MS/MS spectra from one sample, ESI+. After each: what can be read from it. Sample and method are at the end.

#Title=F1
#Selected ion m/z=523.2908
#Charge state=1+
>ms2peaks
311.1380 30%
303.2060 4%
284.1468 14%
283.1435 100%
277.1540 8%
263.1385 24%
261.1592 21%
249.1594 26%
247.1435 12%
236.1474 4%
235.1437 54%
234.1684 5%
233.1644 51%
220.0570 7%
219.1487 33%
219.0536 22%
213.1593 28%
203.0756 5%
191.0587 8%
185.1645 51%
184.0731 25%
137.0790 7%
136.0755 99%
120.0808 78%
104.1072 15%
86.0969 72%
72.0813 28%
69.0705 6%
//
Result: Small ions: 136.0755 C8H10NO+, 120.0808 C8H10N+, 104.1072 C5H14NO+. Commonly read as 136.0755 (tyrosine immonium), 120.0808 (phenylalanine immonium), though other structures fit. No formula scored well. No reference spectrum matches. Observed at 2739 s.

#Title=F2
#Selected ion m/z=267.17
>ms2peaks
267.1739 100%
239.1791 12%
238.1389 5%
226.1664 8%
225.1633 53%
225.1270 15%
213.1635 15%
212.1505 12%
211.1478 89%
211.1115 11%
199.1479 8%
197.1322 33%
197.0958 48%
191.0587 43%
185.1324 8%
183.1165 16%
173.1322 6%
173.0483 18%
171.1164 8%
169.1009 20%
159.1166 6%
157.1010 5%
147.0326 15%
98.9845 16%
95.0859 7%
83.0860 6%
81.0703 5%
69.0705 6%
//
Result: Small ions: 173.1322 C13H17+, 171.1164 C13H15+, 159.1166 C12H15+, 157.1010 C12H13+. No formula scored well. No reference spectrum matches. Observed at 2746 s.

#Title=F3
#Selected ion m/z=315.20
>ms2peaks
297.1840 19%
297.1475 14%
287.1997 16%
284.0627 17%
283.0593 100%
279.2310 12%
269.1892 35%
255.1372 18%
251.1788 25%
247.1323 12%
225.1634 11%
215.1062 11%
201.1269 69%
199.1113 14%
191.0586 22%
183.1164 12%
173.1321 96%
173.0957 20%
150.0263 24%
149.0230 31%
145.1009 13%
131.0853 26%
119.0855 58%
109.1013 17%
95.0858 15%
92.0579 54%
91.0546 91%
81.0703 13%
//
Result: Small ions: 109.1013 C8H13+, 95.0858 C7H11+, 91.0546 C7H7+. Commonly read as 91.0546 (benzyl or tropylium), though other structures fit. No formula scored well. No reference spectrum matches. Observed at 2745 s.

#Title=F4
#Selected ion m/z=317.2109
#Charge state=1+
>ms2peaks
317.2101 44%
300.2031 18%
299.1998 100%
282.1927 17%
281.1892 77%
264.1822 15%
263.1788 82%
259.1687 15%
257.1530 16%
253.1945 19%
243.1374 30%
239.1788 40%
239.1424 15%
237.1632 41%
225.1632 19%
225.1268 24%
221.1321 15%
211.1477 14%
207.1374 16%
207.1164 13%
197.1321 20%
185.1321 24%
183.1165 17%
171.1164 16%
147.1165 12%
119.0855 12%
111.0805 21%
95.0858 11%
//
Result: Small ions: 171.1164 C13H15+, 147.1165 C11H15+, 119.0855 C9H11+, 111.0805 C7H11O+, 95.0858 C7H11+. No formula scored well. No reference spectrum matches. Observed at 2751 s.

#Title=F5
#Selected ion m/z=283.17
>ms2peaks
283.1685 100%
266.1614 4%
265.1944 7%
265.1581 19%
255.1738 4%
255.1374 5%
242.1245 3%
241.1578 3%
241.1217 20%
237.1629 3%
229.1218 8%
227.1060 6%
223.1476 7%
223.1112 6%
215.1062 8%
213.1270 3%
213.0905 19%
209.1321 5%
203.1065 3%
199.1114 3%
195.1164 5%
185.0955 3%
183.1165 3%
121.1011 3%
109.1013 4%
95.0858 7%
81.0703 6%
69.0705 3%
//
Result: Small ions: 121.1011 C9H13+, 109.1013 C8H13+, 95.0858 C7H11+. No formula scored well. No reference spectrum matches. Observed at 2742 s.

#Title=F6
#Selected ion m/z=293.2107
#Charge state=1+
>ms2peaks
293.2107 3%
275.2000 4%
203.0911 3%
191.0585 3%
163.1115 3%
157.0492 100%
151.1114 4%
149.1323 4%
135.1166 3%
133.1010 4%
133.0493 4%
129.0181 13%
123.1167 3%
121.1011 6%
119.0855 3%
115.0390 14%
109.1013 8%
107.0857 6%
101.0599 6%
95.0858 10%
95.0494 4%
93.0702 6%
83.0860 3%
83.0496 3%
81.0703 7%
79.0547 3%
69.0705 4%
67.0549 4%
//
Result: Small ions: 121.1011 C9H13+, 115.0390 C5H7O3+, 109.1013 C8H13+, 107.0857 C8H11+, 101.0599 C5H9O2+, 95.0858 C7H11+, 93.0702 C7H9+. No formula scored well. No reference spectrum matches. Observed at 2744 s.

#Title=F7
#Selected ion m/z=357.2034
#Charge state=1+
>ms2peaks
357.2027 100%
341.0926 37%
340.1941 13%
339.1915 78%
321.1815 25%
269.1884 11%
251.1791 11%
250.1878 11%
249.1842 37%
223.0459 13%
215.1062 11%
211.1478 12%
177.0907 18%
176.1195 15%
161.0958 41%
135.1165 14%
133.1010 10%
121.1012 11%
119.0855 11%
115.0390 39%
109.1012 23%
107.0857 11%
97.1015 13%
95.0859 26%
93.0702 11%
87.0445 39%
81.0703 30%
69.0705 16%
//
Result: Small ions: 135.1165 C10H15+, 133.1010 C10H13+, 121.1012 C9H13+, 119.0855 C9H11+, 115.0390 C5H7O3+, 109.1012 C8H13+, 107.0857 C8H11+, 97.1015 C7H13+, 95.0859 C7H11+, 93.0702 C7H9+. No formula scored well. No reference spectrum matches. Observed at 2748 s.

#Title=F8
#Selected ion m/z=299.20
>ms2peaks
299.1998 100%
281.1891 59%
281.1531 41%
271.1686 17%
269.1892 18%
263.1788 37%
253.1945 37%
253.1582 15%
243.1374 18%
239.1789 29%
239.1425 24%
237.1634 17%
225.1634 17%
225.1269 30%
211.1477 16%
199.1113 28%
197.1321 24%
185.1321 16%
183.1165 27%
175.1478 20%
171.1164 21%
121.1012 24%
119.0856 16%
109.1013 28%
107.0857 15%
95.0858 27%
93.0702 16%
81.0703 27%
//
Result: Small ions: 171.1164 C13H15+, 121.1012 C9H13+, 119.0856 C9H11+, 109.1013 C8H13+, 107.0857 C8H11+, 95.0858 C7H11+, 93.0702 C7H9+. No formula scored well. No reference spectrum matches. Observed at 2740 s.

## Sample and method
Organism or sample type: Aspergillus wentii
Acquired on: Q Exactive
Title: FAC-MS A terreus
